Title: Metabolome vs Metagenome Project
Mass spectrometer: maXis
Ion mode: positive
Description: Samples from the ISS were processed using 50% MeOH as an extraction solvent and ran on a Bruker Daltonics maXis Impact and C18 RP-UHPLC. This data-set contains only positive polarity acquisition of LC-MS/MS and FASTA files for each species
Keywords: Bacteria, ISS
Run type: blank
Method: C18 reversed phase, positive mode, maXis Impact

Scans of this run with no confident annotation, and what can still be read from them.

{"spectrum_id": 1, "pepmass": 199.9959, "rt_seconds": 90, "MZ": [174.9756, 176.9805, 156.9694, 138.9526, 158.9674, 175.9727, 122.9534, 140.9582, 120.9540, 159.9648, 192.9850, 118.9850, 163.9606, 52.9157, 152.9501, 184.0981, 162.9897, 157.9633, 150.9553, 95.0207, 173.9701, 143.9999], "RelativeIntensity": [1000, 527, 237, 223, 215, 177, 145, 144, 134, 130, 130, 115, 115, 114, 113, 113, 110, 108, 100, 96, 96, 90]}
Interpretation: Reads as inorganic or metal-containing ion. Confidence 0.65.

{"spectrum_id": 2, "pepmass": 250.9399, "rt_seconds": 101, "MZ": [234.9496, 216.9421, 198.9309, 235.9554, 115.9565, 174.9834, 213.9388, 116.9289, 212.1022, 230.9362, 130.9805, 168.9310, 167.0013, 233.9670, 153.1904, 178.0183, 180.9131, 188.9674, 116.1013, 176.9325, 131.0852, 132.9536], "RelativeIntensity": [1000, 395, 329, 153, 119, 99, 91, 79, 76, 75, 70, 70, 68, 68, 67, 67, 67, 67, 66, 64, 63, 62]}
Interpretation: Reads as inorganic or metal-containing ion. Confidence 0.65.

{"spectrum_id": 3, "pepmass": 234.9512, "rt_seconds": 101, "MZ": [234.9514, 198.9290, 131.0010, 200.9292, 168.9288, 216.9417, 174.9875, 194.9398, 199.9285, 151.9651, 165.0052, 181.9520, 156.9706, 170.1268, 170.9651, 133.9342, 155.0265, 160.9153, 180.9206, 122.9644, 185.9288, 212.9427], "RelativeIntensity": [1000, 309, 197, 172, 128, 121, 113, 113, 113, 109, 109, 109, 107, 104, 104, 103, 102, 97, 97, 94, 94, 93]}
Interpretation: Reads as inorganic or metal-containing ion. Confidence 0.65.

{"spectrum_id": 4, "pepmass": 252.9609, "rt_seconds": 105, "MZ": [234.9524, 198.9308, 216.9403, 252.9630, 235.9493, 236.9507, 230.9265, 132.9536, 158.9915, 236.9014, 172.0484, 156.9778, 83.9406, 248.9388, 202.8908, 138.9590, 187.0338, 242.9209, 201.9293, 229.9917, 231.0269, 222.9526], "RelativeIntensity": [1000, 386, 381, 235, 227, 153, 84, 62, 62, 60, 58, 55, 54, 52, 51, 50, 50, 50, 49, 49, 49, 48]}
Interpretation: Reads as inorganic or metal-containing ion. Confidence 0.80.

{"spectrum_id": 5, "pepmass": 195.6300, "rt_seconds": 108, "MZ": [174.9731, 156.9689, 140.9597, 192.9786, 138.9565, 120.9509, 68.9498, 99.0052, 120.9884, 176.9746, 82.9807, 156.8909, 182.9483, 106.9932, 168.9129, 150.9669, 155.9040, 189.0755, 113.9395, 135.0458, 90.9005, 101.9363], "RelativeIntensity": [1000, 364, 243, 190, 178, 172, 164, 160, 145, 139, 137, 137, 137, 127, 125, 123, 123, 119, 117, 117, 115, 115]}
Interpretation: Reads as inorganic or metal-containing ion. Confidence 0.65.

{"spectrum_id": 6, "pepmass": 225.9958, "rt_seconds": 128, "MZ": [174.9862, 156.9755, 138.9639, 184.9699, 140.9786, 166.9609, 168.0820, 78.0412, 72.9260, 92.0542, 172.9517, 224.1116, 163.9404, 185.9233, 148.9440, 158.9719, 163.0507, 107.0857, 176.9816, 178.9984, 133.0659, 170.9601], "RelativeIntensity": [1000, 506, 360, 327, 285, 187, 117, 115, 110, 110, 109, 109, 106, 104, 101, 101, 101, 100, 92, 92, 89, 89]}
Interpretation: Reads as inorganic or metal-containing ion. Confidence 0.65.

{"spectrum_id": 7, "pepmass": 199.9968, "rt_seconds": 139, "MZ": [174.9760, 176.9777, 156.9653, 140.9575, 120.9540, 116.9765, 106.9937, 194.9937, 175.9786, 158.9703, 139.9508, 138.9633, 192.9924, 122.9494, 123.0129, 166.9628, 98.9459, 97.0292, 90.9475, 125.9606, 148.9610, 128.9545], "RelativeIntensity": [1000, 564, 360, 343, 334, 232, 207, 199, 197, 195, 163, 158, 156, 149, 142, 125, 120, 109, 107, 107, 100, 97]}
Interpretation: Reads as inorganic or metal-containing ion. Confidence 0.65.

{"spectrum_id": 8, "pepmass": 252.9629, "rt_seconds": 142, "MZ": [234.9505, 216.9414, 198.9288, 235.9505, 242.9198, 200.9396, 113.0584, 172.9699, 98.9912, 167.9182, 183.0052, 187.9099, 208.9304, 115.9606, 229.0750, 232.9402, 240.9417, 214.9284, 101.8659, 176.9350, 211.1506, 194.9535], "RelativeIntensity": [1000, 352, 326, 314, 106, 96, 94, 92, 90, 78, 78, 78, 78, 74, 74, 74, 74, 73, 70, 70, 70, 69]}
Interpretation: Reads as inorganic or metal-containing ion. Confidence 0.65.

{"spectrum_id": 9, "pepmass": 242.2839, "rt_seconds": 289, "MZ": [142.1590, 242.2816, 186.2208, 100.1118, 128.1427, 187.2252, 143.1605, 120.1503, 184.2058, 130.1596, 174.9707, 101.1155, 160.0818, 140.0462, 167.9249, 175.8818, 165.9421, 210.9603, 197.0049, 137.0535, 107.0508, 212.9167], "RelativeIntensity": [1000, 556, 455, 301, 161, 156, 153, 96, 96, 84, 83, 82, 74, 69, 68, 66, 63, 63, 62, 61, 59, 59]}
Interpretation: Precursor loses C4H8 to 186.2208. Ranked ion formulas (unconfirmed): C16H36N+, score 0.59. Under C16H36N+: peaks explained: 186.2208 C12H28N+, 184.2058 C12H26N+, 142.1590 C9H20N+, 130.1596 C8H20N+, 128.1427 C8H18N+, 100.1118 C6H14N+.

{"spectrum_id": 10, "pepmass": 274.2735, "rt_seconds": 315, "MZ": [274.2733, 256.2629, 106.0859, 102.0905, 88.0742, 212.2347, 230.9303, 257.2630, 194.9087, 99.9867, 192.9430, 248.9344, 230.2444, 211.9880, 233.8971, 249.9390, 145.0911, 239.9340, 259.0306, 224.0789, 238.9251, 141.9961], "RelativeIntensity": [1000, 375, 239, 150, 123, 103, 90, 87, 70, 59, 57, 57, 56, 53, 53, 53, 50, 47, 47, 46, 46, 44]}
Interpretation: Composition C16H36NO2+; not identified further.

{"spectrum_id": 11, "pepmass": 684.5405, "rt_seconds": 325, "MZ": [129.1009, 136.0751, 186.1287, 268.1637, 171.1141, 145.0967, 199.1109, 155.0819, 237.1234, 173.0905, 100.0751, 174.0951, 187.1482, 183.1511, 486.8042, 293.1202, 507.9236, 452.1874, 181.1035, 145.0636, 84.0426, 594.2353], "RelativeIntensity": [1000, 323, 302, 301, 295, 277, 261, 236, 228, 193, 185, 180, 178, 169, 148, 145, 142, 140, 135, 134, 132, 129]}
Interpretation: Fragments with one fitting formula: 145.0967 C6H13N2O2+.

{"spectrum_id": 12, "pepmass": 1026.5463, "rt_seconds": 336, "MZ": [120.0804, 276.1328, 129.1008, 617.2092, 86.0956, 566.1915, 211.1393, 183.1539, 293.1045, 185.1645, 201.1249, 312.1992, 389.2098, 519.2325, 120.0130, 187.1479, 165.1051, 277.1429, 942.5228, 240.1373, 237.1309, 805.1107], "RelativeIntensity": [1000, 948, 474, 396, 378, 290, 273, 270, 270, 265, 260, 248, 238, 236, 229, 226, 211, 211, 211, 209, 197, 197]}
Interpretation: Fragments with one fitting formula: 120.0804 C8H10N+, 86.0956 C5H12N+.

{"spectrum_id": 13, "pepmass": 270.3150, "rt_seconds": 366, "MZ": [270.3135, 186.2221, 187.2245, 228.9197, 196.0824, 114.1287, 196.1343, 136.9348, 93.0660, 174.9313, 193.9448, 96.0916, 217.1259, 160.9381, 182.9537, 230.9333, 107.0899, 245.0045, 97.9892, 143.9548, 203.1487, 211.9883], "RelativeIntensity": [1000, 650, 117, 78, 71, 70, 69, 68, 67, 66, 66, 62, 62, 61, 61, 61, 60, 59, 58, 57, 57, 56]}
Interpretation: Composition C18H40N+; not identified further.

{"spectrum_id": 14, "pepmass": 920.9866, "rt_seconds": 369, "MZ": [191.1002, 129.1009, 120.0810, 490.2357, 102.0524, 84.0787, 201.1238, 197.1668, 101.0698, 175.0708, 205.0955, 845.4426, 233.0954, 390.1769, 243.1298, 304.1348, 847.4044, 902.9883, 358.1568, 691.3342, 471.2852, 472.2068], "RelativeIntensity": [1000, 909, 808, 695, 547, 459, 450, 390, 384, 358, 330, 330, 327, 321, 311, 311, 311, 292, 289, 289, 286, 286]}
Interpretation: Fragments with one fitting formula: 120.0810 C8H10N+, 101.0698 C4H9N2O+.

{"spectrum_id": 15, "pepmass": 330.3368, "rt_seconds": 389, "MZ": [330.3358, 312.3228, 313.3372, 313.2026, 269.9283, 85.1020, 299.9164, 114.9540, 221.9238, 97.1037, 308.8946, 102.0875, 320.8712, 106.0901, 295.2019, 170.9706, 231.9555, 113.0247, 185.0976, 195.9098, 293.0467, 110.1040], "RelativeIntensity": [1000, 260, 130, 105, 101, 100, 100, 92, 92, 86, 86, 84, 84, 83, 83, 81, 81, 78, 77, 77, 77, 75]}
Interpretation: Ion formula probably C20H44NO2+.

{"spectrum_id": 16, "pepmass": 341.3519, "rt_seconds": 392, "MZ": [296.2935, 341.3514, 297.2964, 298.2981, 95.0867, 297.0966, 187.1561, 99.1180, 166.0625, 291.9078, 165.0827, 301.0777, 228.0543, 252.9021, 269.9185, 105.0303, 211.1039, 203.1911, 167.1067, 268.8810, 294.8633, 283.1238], "RelativeIntensity": [1000, 206, 146, 119, 92, 88, 82, 75, 75, 75, 73, 72, 71, 71, 71, 70, 70, 68, 67, 67, 67, 66], "ion": ["C19H38NO+ (loss of C2H7N)", "precursor", "", "", "", "", "", "", "", "", "", "", "", "", "", "", "", "", "", "", "", ""]}
Interpretation: Ion formula probably C21H45N2O+. This spectrum alone may not be enough to confirm it. Confidence 0.73.
Possible structures for C21H44N2O [M+H]+ (probability): N-[3-(dimethylamino)propyl]hexadecanamide, CCCCCCCCCCCCCCCC(=O)NCCCN(C)C (0.28); N-[2-(dimethylamino)ethyl]heptadecanamide, CCCCCCCCCCCCCCCCC(=O)NCCN(C)C (0.03); something else (0.69)

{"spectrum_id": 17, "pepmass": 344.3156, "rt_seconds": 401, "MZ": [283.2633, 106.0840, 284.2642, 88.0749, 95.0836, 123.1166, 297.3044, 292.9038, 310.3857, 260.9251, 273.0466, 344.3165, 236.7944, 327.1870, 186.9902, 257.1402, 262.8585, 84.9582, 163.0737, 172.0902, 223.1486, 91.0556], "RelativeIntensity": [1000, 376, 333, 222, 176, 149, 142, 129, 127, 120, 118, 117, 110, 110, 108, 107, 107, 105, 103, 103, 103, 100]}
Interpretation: Composition C20H42NO3+; not identified further. Some main peaks are unassigned, so the spectrum may be mixed.

{"spectrum_id": 18, "pepmass": 212.1434, "rt_seconds": 424, "MZ": [120.0807, 212.1425, 170.0944, 168.0811, 115.0563, 169.0942, 153.0429, 84.9639, 203.9456, 152.0608, 155.0587, 193.9420, 190.8235, 102.9383, 74.9276, 98.9835, 91.0594, 117.0566, 133.0660, 128.9884, 141.0714, 153.0704], "RelativeIntensity": [1000, 314, 206, 145, 132, 113, 105, 104, 97, 94, 94, 91, 90, 86, 85, 83, 82, 81, 81, 78, 78, 78], "ion": ["C8H10N+ (loss of C7H8)", "precursor", "", "C12H10N+ (loss of C3H8)", "", "", "", "", "", "", "", "", "", "", "", "", "", "", "", "", "", "C12H9+ (loss of C3H9N)"]}
Interpretation: Likely formula C15H17N ([M+H]+, ion C15H18N+). Confidence 0.87.

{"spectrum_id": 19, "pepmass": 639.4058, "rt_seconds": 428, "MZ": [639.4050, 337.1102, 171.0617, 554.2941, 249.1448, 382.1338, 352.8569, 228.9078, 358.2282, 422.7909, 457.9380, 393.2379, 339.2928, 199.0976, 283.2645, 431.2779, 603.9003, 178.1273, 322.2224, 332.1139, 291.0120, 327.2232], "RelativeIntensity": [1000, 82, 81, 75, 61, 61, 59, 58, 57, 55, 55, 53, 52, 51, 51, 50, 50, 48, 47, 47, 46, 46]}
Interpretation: Ion formula probably C33H60NaO10+. Another ion of the same compound would help confirm this.

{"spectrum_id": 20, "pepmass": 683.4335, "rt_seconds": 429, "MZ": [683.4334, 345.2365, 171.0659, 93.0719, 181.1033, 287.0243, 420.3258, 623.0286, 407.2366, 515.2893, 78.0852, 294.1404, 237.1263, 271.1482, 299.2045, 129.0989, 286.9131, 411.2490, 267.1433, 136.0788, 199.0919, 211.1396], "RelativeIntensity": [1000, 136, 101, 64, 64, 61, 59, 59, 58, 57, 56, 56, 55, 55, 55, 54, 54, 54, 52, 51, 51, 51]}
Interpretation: Ion formula probably C35H64NaO11+. Another ion of the same compound would help confirm this.

{"spectrum_id": 21, "pepmass": 369.3837, "rt_seconds": 433, "MZ": [324.3252, 369.3817, 325.3263, 212.2298, 242.1439, 327.2338, 135.0478, 249.9737, 323.7728, 165.0112, 273.1320, 344.8443, 299.1904, 232.9860, 205.0145, 327.1978, 154.1738, 253.0799, 306.9040, 317.2069, 213.0414, 247.9381], "RelativeIntensity": [1000, 247, 153, 112, 107, 89, 88, 88, 88, 87, 87, 87, 85, 84, 81, 81, 80, 79, 79, 77, 76, 76], "ion": ["C21H42NO+ (loss of C2H7N)", "precursor", "", "", "", "", "", "", "", "", "", "", "", "", "", "", "", "", "", "", "", ""]}
Interpretation: Ion formula probably C23H49N2O+. Confidence 0.87.
Possible structures for C23H48N2O [M+H]+ (probability): Stearamidopropyl dimethylamine, CCCCCCCCCCCCCCCCCC(=O)NCCCN(C)C (0.32); N-[3-(dimethylamino)propyl]-16-methylheptadecanamide, CC(C)CCCCCCCCCCCCCCC(=O)NCCCN(C)C (0.23); N-[1-(dimethylamino)propan-2-yl]octadecanamide, CCCCCCCCCCCCCCCCCC(=O)NC(C)CN(C)C (0.03); something else (0.42)

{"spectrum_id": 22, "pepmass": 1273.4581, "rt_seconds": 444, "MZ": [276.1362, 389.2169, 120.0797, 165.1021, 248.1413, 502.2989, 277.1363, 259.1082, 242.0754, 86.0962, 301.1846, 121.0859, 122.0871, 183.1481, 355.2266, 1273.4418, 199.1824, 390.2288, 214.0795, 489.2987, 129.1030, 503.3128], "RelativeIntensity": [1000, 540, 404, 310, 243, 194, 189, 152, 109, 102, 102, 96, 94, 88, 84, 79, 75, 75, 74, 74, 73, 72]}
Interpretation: Fragments with one fitting formula: 129.1030 C6H13N2O+, 86.0962 C5H12N+.
